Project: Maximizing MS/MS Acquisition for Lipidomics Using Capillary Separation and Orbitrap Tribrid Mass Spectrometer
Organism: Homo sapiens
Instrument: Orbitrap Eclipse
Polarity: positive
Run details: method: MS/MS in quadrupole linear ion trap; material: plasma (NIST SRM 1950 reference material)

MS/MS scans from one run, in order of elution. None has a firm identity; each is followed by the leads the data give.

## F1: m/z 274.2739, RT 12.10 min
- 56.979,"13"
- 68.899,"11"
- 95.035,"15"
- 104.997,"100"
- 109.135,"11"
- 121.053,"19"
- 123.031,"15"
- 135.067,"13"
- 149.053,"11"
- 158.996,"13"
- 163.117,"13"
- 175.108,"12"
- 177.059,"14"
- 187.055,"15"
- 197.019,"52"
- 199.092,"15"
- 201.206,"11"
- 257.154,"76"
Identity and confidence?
Ion formula probably C16H36NO2+. Some main peaks are unassigned, so the spectrum may be mixed.

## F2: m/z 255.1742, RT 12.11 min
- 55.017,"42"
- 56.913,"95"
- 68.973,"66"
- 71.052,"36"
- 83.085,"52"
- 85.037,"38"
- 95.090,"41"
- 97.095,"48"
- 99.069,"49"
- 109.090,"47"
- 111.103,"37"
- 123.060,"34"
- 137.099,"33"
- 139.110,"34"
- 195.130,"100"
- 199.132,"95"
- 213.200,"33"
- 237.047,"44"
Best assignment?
No confident match or formula.

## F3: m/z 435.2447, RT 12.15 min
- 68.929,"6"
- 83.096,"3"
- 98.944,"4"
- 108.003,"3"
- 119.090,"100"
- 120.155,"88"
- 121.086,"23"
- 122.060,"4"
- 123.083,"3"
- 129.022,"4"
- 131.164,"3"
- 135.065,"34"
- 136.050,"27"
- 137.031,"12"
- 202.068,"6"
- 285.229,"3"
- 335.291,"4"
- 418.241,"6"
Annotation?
Unknown.

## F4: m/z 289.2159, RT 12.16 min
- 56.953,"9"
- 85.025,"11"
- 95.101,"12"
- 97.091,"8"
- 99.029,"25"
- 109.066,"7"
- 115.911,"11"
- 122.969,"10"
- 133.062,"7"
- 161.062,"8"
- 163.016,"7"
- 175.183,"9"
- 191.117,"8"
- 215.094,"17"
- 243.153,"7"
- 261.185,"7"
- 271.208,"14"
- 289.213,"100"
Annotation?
Losses from the precursor: C2H4 to 261.185.

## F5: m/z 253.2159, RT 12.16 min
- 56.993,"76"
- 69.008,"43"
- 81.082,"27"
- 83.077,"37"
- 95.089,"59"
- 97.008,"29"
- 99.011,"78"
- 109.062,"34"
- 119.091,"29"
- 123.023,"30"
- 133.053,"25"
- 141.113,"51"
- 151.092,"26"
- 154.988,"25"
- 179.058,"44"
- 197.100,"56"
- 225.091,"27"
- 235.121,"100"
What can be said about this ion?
No annotation.

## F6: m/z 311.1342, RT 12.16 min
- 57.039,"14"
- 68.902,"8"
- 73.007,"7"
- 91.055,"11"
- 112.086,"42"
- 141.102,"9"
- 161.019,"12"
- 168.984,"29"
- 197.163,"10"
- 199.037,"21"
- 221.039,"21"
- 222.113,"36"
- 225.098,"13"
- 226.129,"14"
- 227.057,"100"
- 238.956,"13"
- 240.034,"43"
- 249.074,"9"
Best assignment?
Likely siloxane background ion. This scan alone may not settle the call. Estimated probability 0.93.

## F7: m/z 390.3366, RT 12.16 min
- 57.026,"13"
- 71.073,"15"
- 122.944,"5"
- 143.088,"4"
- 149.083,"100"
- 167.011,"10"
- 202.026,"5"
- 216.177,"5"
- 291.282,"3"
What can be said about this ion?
Ion formula probably C25H44NO2+. This scan alone may not settle the call. Estimated probability 0.80.
Peaks: 149.083 C9H11NO+•

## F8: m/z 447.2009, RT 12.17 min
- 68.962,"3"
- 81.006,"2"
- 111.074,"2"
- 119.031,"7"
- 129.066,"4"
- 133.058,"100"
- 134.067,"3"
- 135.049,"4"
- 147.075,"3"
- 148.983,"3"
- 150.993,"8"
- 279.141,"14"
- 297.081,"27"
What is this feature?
Ion formula probably C24H31O8+. This scan alone may not settle the call. Some main peaks are unassigned, so the spectrum may be mixed.

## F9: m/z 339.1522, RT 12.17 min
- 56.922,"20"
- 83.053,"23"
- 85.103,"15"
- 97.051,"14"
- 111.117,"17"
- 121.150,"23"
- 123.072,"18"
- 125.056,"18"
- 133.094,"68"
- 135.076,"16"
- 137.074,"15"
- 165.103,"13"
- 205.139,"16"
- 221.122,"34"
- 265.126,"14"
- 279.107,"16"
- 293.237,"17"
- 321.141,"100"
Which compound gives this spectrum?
Losses from the precursor: H2O to 321.141.

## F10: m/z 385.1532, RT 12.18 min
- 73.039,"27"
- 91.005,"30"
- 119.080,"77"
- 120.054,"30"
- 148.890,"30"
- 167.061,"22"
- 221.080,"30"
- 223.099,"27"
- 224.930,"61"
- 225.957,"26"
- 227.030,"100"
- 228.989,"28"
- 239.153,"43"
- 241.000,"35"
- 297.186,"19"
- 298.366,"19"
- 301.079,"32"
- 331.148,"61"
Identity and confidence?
Losses from the precursor: C6H10O5 to 223.099.

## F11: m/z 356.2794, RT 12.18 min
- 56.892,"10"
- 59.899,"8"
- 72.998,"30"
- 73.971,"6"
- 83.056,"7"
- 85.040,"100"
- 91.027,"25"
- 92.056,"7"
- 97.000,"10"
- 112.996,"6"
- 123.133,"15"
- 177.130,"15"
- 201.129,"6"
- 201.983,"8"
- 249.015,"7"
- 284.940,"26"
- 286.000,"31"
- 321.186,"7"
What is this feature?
Ion formula probably C20H38NO4+. This scan alone may not settle the call. Some main peaks are unassigned, so the spectrum may be mixed.

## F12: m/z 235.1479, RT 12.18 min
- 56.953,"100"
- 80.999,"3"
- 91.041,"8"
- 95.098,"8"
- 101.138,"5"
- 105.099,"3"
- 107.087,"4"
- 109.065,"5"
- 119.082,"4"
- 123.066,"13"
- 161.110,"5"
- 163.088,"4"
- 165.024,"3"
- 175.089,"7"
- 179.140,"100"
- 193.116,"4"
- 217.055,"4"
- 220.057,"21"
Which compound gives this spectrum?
Ion formula probably C18H19+. This scan alone may not settle the call.

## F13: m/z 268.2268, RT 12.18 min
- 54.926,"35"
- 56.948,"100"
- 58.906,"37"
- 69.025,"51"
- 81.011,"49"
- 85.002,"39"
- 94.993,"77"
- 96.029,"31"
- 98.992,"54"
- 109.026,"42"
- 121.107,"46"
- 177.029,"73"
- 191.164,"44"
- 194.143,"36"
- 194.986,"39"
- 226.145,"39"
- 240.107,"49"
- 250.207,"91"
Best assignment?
Ion formula probably C16H30NO2+. Some main peaks are unassigned, so the spectrum may be mixed.

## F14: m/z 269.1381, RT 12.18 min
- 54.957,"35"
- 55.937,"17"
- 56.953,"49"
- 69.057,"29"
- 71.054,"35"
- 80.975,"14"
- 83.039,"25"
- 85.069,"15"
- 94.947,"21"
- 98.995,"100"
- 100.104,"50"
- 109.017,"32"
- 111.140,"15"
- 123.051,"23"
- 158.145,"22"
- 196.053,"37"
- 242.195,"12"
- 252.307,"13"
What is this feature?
Ion formula probably C14H21O5+. Another ion of the same compound would help confirm this. Some main peaks are unassigned, so the spectrum may be mixed.

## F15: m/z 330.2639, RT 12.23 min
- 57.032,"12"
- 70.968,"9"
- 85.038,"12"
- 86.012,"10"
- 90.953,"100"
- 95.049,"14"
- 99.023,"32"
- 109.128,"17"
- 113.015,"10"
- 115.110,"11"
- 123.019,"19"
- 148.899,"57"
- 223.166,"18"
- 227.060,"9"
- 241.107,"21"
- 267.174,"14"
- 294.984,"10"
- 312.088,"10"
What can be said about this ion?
Ion formula probably C18H36NO4+. Some main peaks are unassigned, so the spectrum may be mixed.

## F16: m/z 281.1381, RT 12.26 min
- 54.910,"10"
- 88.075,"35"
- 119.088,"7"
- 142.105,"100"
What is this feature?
Ion formula probably C15H21O5+. This scan alone may not settle the call. Some main peaks are unassigned, so the spectrum may be mixed.

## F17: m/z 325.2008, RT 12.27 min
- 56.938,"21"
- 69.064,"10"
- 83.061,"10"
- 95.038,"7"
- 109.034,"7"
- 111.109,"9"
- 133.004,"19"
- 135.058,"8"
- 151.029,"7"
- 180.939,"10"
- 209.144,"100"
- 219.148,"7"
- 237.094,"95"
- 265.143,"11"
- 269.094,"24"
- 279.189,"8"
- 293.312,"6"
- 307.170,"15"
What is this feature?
Ion formula probably C18H29O5+. This scan alone may not settle the call. Some main peaks are unassigned, so the spectrum may be mixed.

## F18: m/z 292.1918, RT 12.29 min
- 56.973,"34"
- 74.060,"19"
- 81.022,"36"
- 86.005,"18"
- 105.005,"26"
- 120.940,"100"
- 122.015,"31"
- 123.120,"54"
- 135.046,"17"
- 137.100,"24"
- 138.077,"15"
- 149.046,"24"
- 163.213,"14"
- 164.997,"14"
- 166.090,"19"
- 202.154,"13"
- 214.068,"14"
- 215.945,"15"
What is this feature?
Unknown.

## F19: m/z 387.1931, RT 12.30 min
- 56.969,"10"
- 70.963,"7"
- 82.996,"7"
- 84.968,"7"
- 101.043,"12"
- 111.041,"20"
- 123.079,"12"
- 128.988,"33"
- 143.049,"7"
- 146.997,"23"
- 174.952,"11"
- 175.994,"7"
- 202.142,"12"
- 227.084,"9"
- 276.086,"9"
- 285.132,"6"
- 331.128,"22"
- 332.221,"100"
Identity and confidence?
Ion formula probably C21H27N2O5+. This scan alone may not settle the call. Some main peaks are unassigned, so the spectrum may be mixed.

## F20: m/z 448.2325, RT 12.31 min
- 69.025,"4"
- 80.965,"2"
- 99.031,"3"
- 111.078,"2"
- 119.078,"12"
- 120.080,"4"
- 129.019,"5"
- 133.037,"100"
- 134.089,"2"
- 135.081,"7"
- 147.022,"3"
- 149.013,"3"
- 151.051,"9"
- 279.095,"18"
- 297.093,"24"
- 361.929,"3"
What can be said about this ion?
Composition C24H34NO7+; not identified further. This scan alone may not settle the call. Estimated probability 0.97.
Peaks: 135.081 C9H11O+

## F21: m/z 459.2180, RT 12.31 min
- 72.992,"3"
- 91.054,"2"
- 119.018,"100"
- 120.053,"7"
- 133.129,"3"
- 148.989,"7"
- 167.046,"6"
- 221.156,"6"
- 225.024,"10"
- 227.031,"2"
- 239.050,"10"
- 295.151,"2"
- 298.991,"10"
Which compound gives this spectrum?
Likely siloxane background ion. This scan alone may not settle the call. Estimated probability 0.93.

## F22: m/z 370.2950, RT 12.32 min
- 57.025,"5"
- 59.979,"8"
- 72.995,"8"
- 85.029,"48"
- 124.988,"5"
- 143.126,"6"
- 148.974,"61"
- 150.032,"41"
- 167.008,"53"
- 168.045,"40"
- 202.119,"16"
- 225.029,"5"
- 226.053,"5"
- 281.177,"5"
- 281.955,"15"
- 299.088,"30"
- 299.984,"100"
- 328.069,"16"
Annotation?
Ion formula probably C21H40NO4+. Some main peaks are unassigned, so the spectrum may be mixed.

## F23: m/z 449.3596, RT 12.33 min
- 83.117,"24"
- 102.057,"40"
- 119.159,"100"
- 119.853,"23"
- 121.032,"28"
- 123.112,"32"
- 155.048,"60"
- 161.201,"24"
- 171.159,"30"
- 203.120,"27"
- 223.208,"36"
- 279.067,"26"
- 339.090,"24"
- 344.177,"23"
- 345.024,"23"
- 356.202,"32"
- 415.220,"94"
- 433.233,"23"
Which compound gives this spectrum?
Composition C26H50NaO4+; not identified further. Another ion of the same compound would help confirm this. Some main peaks are unassigned, so the spectrum may be mixed.

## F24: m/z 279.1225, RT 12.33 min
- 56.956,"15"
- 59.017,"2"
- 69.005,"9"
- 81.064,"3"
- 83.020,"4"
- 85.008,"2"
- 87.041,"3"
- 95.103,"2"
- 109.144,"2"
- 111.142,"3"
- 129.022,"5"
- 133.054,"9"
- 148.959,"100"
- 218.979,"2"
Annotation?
Composition C15H19O5+; not identified further. This scan alone may not settle the call. Some main peaks are unassigned, so the spectrum may be mixed.

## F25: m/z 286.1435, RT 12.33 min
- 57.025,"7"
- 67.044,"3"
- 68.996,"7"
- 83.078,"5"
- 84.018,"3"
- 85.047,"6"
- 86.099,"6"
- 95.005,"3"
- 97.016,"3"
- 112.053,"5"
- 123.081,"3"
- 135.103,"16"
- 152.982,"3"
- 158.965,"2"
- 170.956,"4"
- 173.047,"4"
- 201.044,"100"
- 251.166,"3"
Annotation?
Ion formula probably C17H20NO3+.
